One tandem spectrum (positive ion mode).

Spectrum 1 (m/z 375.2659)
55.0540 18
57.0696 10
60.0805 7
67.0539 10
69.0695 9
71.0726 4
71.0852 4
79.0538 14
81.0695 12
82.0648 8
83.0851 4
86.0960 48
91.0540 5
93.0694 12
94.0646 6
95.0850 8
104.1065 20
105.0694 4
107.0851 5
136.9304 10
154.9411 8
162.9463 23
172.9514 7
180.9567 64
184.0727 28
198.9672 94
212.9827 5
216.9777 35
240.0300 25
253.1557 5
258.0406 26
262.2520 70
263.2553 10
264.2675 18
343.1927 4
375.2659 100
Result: Small ions: 107.0851 C8H11+, 104.1065 C5H14NO+, 95.0850 C7H11+, 94.0646 C6H8N+, 93.0694 C7H9+, 91.0540 C7H7+, 86.0960 C5H12N+, 82.0648 C5H8N+, 81.0695 C6H9+, 79.0538 C6H7+, 69.0695 C5H9+, 67.0539 C5H7+, 60.0805 C3H10N+, 57.0696 C4H9+, 55.0540 C4H7+. Possible markers: 104.1065 (choline). No confident formula. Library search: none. Eluted at 17.5 min.

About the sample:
Organism: Homo sapiens
Mass spectrometer: Orbitrap Fusion Lumos
Study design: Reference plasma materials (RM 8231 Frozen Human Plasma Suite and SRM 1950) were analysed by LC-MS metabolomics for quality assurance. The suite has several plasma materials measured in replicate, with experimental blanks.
Extract: cold ethanol protein precipitation
Material: plasma (NIST SRM 1950)
Method: C18 HSS T3, positive mode
Data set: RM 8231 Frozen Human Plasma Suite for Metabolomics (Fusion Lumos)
